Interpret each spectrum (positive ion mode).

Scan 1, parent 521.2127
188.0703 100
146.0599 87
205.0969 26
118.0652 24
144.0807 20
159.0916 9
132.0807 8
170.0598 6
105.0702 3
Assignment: Formula candidates: C25H33N2O10+ 0.48. By mass alone: 159.0916 C10H11N2+, 144.0807 C10H10N+, 132.0807 C9H10N+, 118.0652 C8H8N+. CE 27.5.

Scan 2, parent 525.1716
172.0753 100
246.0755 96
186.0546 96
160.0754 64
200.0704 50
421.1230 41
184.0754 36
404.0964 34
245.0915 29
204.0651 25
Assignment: Formula candidates: C23H29N2O12+ 0.70. CE 27.5.

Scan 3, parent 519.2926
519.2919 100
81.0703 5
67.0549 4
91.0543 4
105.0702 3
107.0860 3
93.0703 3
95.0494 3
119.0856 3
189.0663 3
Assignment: Peaks explained: 107.0860 C8H11+, 105.0702 C8H9+, 93.0703 C7H9+, 91.0543 C7H7+, 81.0703 C6H9+, 67.0549 C5H7+. Tentative composition C27H44NaO8+. CE 27.5.

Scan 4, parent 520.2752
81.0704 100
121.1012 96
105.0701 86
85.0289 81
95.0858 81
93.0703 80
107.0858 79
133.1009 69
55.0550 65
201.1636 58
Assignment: Ion C24H42NO11+, likely [M+NH4]+ of C24H38O11; structure open. CE 27.5.

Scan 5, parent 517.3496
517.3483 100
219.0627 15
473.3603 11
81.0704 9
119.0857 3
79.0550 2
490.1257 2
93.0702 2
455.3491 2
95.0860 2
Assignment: Assigned ions: 473.3603 C28H50NaO4+, 219.0627 C10H12NaO4+, 81.0704 C6H9+. Tentative composition C29H50NaO6+. CE 27.5.

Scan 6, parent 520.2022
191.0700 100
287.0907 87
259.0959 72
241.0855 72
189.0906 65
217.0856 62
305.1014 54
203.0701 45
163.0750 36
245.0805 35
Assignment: Tentative composition C22H34NO13+. CE 27.5.

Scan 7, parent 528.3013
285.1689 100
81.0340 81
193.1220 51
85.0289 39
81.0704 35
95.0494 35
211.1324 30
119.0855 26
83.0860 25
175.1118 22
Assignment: Fragment formulas: 285.1689 C15H25O5+, 193.1220 C12H17O2+, 85.0289 C4H5O2+, 81.0340 C5H5O+. Tentative composition C23H46NO12+. CE 27.5.

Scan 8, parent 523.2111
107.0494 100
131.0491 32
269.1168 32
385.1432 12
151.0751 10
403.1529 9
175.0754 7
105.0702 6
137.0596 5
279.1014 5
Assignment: Assigned ions: 403.1529 C25H23O5+, 385.1432 C25H21O4+, 269.1168 C17H17O3+, 151.0751 C9H11O2+, 131.0491 C9H7O+, 107.0494 C7H7O+. Tentative composition C33H31O6+. CE 27.5.

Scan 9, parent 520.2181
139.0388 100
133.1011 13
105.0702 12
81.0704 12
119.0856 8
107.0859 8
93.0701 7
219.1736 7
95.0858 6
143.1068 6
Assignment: Formula candidates: C26H34NO10+ 0.73; C27H38NO5S2+ 0.12. The first would be C26H30O10 as [M+NH4]+. By mass alone: 143.1068 C8H15O2+, 133.1011 C10H13+, 119.0856 C9H11+, 107.0859 C8H11+, 105.0702 C8H9+, 95.0858 C7H11+, 93.0701 C7H9+, 81.0704 C6H9+. CE 27.5.

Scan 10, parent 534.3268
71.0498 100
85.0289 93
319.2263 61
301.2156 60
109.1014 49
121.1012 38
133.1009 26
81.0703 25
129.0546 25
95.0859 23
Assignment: Assigned ions: 85.0289 C4H5O2+, 71.0498 C4H7O+. Tentative composition C26H48NO10+. CE 27.5.

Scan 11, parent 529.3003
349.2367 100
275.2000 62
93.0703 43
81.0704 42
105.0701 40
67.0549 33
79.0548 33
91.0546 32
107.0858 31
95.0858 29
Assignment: Ion C27H45O10+, likely [M+H]+ of C27H44O10; structure open. CE 27.5.

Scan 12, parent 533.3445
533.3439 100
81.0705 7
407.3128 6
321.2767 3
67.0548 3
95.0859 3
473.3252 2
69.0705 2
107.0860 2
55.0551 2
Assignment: Tentative composition C29H50NaO7+. CE 27.5.

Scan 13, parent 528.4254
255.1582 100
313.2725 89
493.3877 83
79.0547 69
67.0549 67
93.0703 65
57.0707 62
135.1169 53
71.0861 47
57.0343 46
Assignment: Fragment formulas: 493.3877 C30H53O5+, 255.1582 C14H23O4+, 79.0547 C6H7+. Tentative composition C30H58NO6+. CE 27.5.

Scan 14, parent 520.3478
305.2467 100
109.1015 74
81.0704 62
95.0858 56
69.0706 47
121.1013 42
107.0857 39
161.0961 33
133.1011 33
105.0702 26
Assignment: Peaks explained: 109.1015 C8H13+, 95.0858 C7H11+, 81.0704 C6H9+. Tentative composition C26H50NO9+. CE 27.5.

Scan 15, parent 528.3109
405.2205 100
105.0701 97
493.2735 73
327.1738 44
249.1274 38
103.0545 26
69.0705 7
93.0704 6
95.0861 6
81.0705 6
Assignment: Mass differences fit H2O + NH3 to 493.2735. By mass alone: 105.0701 C8H9+, 103.0545 C8H7+, 95.0861 C7H11+, 93.0704 C7H9+, 81.0705 C6H9+, 69.0705 C5H9+. CE 27.5.

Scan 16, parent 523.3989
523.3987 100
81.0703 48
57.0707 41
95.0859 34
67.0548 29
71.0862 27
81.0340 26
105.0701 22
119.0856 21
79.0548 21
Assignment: By mass alone: 119.0856 C9H11+, 105.0701 C8H9+, 95.0859 C7H11+, 81.0703 C6H9+, 81.0340 C5H5O+, 79.0548 C6H7+, 71.0862 C5H11+, 67.0548 C5H7+. CE 27.5.

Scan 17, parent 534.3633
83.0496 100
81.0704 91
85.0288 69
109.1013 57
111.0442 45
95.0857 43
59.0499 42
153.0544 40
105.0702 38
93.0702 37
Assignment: Peaks explained: 85.0288 C4H5O2+, 83.0496 C5H7O+, 81.0704 C6H9+. Tentative composition C27H52NO9+. CE 27.5.

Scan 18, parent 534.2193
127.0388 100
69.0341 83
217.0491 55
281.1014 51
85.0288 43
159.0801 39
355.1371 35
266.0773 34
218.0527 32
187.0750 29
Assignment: By mass alone: 85.0288 C4H5O2+, 69.0341 C4H5O+. CE 27.5.

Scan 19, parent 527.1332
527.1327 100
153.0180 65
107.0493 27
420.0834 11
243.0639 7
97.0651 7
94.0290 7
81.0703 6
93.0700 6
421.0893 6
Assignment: Peaks explained: 153.0180 C7H5O4+, 107.0493 C7H7O+, 97.0651 C6H9O+. Tentative composition C30H23O9+. CE 27.5.

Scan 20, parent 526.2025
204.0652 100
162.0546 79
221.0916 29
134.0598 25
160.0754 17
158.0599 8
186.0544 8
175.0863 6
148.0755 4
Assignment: Formula candidates: C23H32N3O11+ 0.10. CE 27.5.

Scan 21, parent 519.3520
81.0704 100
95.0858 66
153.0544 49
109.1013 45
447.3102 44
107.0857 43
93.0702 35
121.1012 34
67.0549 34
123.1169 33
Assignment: By mass alone: 123.1169 C9H15+, 121.1012 C9H13+, 109.1013 C8H13+, 107.0857 C8H11+, 95.0858 C7H11+, 93.0702 C7H9+, 81.0704 C6H9+, 67.0549 C5H7+. CE 27.5.

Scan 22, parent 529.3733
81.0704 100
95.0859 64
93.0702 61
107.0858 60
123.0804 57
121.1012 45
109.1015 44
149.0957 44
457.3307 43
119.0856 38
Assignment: Tentative composition C29H53O8+. CE 27.5.

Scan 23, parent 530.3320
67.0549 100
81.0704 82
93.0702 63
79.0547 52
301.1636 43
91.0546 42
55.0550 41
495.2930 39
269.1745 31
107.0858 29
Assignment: Assigned ions: 93.0702 C7H9+, 81.0704 C6H9+, 79.0547 C6H7+, 67.0549 C5H7+. Ion C27H48NO9+, likely [M+NH4]+ of C27H44O9; structure open. CE 27.5.

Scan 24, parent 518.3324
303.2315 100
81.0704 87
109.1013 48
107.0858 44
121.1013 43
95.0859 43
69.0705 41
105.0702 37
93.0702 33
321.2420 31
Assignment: Formula candidates: C26H48NO9+ 0.71. By mass alone: 121.1013 C9H13+, 109.1013 C8H13+, 107.0858 C8H11+, 105.0702 C8H9+, 95.0859 C7H11+, 93.0702 C7H9+, 81.0704 C6H9+, 69.0705 C5H9+. CE 27.5.

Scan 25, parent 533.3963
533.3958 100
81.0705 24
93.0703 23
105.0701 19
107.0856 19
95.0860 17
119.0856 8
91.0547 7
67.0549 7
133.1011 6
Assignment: Formula candidates: C29H58O6P+ 0.63; C36H53O3+ 0.10; C31H53N2O5+ 0.10. The first would be C29H57O6P as [M+H]+. Assuming C29H58O6P+: peaks explained: 119.0856 C9H11+, 107.0856 C8H11+, 105.0701 C8H9+, 95.0860 C7H11+, 93.0703 C7H9+, 81.0705 C6H9+. CE 27.5.

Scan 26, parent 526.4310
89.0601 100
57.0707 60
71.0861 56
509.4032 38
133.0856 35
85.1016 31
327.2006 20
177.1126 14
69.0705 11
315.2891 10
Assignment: Tentatively CCCCCCCCCCCCCOCCOCCOCCOCCOCCOCCOCCO or a related isomer (C27H56O8, [M+NH4]+). CE 27.5.
Chance of each structure for C27H56O8 [M+NH4]+: CCCCCCCCCCCCCOCCOCCOCCOCCOCCOCCOCCO (68%); CC(C)CCCCCCCCCCOCCOCCOCCOCCOCCOCCOCCO (4%); not listed (28%)

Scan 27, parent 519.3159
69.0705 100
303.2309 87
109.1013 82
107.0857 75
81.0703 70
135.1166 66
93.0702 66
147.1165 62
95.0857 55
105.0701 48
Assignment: Formula candidates: C26H47O10+ 0.84. The first would be C26H46O10 as [M+H]+. By mass alone: 147.1165 C11H15+, 135.1166 C10H15+, 109.1013 C8H13+, 107.0857 C8H11+, 95.0857 C7H11+, 93.0702 C7H9+, 81.0703 C6H9+, 69.0705 C5H9+. CE 27.5.

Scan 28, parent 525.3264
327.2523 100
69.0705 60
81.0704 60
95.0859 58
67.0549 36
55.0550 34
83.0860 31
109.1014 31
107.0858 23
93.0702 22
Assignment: Formula candidates: C25H49O11+ 0.68. The first would be C25H48O11 as [M+H]+. By mass alone: 109.1014 C8H13+, 107.0858 C8H11+, 95.0859 C7H11+, 93.0702 C7H9+, 83.0860 C6H11+, 81.0704 C6H9+, 69.0705 C5H9+, 67.0549 C5H7+. CE 27.5.

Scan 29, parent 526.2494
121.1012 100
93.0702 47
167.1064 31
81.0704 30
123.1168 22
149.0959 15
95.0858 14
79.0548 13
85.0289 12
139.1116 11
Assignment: Main product ions: 167.1064 C10H15O2+, 149.0959 C10H13O+, 123.1168 C9H15+, 121.1012 C9H13+, 93.0702 C7H9+, 81.0704 C6H9+. Tentatively CC(=CCOC1OC(CO)C(O)C(O)C1O)CCC=C(C)C(=O)OC1OC(CO)C(O)C(O)C1O or a related isomer (C22H36O13, [M+NH4]+). CE 27.5.
Chance of each structure for C22H36O13 [M+NH4]+: CC(=CCOC1OC(CO)C(O)C(O)C1O)CCC=C(C)C(=O)OC1OC(CO)C(O)C(O)C1O (20%); 6-O-Oleuropeoylsucrose, CC(C)(O)C1CC=C(C(=O)OCC2OC(OC3(CO)OC(CO)C(O)C3O)C(O)C(O)C2O)CC1 (3%); not listed (77%)

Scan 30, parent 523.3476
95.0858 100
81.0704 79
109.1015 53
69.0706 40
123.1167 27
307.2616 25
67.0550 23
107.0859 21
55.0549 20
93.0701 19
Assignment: Formula candidates: C26H51O10+ 0.74. The first would be C26H50O10 as [M+H]+. By mass alone: 123.1167 C9H15+, 109.1015 C8H13+, 107.0859 C8H11+, 95.0858 C7H11+, 81.0704 C6H9+, 69.0706 C5H9+, 67.0550 C5H7+, 55.0549 C4H7+. CE 27.5.

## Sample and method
Species named by the depositors: Cercis glabra
MS platform: Q Exactive
Dataset: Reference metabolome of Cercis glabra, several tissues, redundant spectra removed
